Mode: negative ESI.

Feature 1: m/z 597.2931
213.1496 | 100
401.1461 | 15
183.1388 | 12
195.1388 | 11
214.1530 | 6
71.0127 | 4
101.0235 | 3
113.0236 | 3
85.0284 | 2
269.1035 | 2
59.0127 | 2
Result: Best ion formula, uncertain: C30H45O12-. Confidence 0.51. CE 27.5.
Assigned peaks: m/z 401.1461 C18H25O10-; m/z 213.1496 C12H21O3-; m/z 195.1388 C12H19O2-; m/z 183.1388 C11H19O2-

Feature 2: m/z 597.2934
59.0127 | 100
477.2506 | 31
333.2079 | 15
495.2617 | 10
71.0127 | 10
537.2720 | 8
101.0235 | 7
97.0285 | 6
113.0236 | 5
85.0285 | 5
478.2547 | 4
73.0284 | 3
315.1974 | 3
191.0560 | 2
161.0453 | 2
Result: Composition C30H45O12-; not identified further. CE 27.5.

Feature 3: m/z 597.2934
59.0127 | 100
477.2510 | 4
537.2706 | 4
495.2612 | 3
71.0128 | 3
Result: Composition C30H45O12-; not identified further. CE 27.5.

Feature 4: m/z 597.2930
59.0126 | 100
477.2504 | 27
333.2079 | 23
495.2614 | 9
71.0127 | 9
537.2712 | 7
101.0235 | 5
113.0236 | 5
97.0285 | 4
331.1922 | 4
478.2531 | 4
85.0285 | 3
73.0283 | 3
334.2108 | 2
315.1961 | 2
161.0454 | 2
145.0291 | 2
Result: Composition C30H45O12-; not identified further. CE 27.5.

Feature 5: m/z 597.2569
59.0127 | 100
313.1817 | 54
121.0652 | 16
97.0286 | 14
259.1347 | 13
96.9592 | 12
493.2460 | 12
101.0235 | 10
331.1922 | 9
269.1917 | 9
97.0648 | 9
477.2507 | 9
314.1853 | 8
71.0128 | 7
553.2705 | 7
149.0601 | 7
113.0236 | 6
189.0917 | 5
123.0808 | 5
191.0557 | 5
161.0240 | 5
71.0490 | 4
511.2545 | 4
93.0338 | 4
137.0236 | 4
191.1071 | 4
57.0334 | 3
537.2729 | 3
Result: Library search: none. Tentative formulas, best first: C30H37N4O9- (91% of fragment height). CE 27.5.

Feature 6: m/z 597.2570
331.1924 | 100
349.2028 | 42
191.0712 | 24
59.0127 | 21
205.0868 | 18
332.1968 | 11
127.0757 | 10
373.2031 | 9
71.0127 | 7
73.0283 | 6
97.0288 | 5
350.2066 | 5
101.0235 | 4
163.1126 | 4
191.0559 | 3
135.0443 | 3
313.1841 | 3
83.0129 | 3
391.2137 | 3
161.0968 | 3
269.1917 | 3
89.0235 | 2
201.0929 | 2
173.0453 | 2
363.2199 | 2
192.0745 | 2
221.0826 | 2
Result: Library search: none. Tentative formulas, best first: C30H37N4O9- (100% of fragment height). CE 27.5.

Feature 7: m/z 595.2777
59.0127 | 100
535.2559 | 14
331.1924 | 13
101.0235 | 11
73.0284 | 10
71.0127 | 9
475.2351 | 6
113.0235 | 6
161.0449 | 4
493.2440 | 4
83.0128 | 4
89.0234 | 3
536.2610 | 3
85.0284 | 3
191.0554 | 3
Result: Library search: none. Tentative formulas, best first: C31H39N4O8- (97% of fragment height). CE 27.5.

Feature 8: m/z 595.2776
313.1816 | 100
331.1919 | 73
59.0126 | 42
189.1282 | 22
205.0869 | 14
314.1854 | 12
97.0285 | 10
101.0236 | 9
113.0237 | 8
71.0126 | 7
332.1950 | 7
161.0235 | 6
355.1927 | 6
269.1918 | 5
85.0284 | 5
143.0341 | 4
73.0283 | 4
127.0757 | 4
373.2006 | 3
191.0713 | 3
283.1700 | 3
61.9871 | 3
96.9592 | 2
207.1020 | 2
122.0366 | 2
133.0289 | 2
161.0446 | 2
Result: Best ion formula, uncertain: C30H43O12-. Confidence 0.63. CE 27.5.
Assigned peaks: m/z 355.1927 C22H27O4-; m/z 331.1919 C20H27O4-; m/z 313.1816 C20H25O3-; m/z 269.1918 C19H25O-; m/z 205.0869 C12H13O3-; m/z 189.1282 C13H17O-

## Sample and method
Study organism: Solidago canadensis
Instrument: Q Exactive
Data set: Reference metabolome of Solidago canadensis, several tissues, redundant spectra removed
